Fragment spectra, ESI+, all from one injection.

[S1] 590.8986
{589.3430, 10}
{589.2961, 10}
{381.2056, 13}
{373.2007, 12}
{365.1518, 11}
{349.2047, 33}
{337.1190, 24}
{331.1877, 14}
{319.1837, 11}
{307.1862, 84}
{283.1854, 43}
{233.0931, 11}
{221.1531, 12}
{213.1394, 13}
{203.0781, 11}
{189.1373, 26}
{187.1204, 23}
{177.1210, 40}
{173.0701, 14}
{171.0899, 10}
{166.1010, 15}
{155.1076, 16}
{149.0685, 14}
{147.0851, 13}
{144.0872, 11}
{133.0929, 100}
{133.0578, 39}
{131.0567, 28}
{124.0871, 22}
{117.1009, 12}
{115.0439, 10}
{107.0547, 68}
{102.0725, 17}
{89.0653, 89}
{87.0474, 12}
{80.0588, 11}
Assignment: Small ions: 117.1009 C5H13N2O+. No confident formula. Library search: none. RT 4.1 min.

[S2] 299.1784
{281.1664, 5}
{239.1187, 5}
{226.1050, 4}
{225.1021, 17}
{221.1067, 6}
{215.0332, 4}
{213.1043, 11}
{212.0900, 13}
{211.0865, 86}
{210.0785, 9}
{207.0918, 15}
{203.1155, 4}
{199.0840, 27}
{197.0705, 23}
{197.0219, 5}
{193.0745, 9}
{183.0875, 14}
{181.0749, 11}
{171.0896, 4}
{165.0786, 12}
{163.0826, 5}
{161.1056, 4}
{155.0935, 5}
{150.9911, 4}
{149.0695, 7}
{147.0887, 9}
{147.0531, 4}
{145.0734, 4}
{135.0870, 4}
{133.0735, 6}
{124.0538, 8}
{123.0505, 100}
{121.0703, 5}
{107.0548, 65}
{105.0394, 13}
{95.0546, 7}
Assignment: Tentative composition C18H23N2O2+. This ion alone may not settle the call. Much of the strong signal is not assigned to this ion. RT 4.1 min.

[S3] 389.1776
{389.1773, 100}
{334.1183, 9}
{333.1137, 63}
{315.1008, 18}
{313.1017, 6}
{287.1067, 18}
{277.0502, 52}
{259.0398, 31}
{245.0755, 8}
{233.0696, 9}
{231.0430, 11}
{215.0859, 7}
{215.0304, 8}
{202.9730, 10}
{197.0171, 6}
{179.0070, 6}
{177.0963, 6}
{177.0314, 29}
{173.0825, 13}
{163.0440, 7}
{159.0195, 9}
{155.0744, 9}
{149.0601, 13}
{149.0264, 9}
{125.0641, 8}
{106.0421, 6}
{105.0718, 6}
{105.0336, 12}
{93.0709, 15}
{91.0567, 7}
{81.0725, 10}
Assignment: Neutral losses: C4H8 to 333.1137. Small ions: 93.0709 C7H9+. No confident formula. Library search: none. RT 5.8 min.

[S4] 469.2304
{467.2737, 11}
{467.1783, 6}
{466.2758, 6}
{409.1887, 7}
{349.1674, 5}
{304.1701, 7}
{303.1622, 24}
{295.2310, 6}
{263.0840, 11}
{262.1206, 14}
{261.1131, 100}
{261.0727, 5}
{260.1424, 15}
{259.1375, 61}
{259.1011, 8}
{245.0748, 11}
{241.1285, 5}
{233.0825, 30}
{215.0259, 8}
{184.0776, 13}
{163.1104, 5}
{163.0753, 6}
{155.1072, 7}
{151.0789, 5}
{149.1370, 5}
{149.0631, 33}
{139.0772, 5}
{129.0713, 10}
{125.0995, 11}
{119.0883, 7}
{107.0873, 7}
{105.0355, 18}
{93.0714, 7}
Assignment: Small ions: 107.0873 C8H11+, 93.0714 C7H9+. No confident formula. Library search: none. RT 5.8 min.

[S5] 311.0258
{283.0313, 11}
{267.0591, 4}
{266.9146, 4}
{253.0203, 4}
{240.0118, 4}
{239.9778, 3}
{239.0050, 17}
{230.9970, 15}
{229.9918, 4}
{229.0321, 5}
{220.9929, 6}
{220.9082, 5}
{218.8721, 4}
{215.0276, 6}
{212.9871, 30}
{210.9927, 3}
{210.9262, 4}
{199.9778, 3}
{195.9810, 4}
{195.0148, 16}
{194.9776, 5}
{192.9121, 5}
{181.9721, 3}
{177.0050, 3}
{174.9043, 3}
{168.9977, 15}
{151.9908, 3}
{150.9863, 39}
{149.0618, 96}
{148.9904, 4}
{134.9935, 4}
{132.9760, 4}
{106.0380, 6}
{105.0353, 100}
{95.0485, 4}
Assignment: Neutral losses: CO to 283.0313. Ranked ion formulas (unconfirmed): C13H12ClN2O3S+ (score 0.12, explains 91%). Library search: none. RT 12.5 min.

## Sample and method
Organism: Homo sapiens
Instrument: maXis
Preparation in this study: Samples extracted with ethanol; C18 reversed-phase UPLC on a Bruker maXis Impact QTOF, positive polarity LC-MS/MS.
Clinical group: healthy late preterm infant
Material: oral cavity swab
Method: C18 RP-UPLC maXis Impact positive mode
MassIVE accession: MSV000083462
